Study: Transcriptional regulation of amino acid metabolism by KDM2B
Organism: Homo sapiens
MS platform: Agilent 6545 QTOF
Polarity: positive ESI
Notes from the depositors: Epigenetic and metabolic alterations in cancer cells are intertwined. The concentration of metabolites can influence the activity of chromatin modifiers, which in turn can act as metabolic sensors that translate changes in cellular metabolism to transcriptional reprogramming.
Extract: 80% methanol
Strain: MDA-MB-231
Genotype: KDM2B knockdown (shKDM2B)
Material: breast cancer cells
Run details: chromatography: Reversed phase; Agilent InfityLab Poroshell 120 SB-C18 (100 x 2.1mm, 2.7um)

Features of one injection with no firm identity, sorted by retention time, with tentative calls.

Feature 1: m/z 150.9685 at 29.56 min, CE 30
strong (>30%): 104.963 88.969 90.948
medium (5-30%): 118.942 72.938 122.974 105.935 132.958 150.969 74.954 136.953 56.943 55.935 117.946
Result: Reads as inorganic or metal-containing ion. Confidence 0.80.

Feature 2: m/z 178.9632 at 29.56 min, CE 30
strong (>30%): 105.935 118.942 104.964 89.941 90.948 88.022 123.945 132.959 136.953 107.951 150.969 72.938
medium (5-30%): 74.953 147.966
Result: Reads as inorganic or metal-containing ion. Confidence 0.80.

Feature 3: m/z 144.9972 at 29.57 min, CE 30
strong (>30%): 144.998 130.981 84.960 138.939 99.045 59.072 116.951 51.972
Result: Reads as inorganic or metal-containing ion. Confidence 0.65.

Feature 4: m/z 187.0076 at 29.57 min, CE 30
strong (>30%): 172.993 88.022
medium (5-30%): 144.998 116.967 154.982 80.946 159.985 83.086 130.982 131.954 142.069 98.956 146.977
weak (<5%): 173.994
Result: Mass differences fit CH4O to 154.982, C2H2O to 144.998.

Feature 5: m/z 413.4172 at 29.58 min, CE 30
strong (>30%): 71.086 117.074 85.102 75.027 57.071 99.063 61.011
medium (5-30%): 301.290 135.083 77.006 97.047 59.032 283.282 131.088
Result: Fragments with one fitting formula: 85.102 C6H13+, 71.086 C5H11+.

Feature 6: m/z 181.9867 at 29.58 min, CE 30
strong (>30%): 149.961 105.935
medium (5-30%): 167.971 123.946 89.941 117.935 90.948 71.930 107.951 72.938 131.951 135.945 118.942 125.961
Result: Reads as inorganic or metal-containing ion. Confidence 0.80.

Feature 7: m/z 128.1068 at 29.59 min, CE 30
strong (>30%): 83.086 [C6H11+ loss of CH3NO] 128.107 [precursor] 82.066 [C5H8N+ loss of C2H6O] 55.055 [C4H7+ loss of C3H7NO] 84.060 98.971
medium (5-30%): 120.149 111.044
Result: Tentatively N-Cyclohexylformamide, O=CNC1CCCCC1 (C7H13NO, [M+H]+). Confidence 0.57.
Structure candidates for C7H13NO [M+H]+, most likely first: N-Cyclohexylformamide, O=CNC1CCCCC1 (0.57); Cyclohexanecarboxamide, NC(=O)C1CCCCC1 (0.26); 1-ethylcyclobutane-1-carboxamide, CCC1(C(N)=O)CCC1 (0.03); not listed (0.14)

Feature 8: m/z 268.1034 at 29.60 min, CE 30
strong (>30%): 136.062 [C5H6N5+]
medium (5-30%): 95.086 [C7H11+] 109.101 83.086 [C6H11+] 57.071 [C4H9+] 253.880 69.071 [C5H9+]
weak (<5%): 70.887 268.106 [precursor] 71.086 [C5H11+]
Result: Tentatively Adenosine, Nc1ncnc2c1ncn2C1OC(CO)C(O)C1O (C10H13N5O4, [M+H]+). Likely class: Purine nucleosides. Confidence 0.54.
Structure candidates for C10H13N5O4 [M+H]+, most likely first: Adenosine, Nc1ncnc2c1ncn2C1OC(CO)C(O)C1O (0.54); not listed (0.46)

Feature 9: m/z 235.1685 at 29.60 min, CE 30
strong (>30%): 235.169 [precursor]
medium (5-30%): 179.107 [C11H15O2+ loss of C4H8]
weak (<5%): 190.122 159.064 105.071 [C8H9+]
Result: C15H23O2+; most likely C15H22O2 as [M+H]+. No structure assigned. Confidence 0.73.

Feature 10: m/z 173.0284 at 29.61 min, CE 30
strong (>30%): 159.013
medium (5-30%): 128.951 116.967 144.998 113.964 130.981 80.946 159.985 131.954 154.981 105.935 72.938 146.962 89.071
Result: Reads as inorganic or metal-containing ion. Confidence 0.80.

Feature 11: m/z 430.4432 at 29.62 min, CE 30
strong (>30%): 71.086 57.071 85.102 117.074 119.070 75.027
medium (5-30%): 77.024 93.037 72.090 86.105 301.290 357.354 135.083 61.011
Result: Fragments with one fitting formula: 119.070 C5H11O3+, 85.102 C6H13+, 77.024 C2H5O3+, 71.086 C5H11+.

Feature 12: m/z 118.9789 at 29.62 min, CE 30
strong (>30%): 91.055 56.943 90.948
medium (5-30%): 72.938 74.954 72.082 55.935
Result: Reads as inorganic or metal-containing ion. Confidence 0.80. The spectrum may be mixed.

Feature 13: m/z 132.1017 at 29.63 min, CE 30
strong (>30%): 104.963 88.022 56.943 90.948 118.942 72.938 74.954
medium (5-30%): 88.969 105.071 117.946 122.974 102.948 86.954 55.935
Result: The ion is C6H14NO2+. Much of the strong signal is not assigned to this ion.

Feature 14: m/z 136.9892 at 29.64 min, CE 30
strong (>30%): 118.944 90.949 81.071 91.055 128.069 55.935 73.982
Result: Reads as inorganic or metal-containing ion. This scan alone may not settle the call. Confidence 0.78.

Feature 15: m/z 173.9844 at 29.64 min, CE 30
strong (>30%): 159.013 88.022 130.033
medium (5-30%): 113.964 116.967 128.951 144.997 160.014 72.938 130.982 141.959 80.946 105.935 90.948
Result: Reads as inorganic or metal-containing ion. Confidence 0.80.
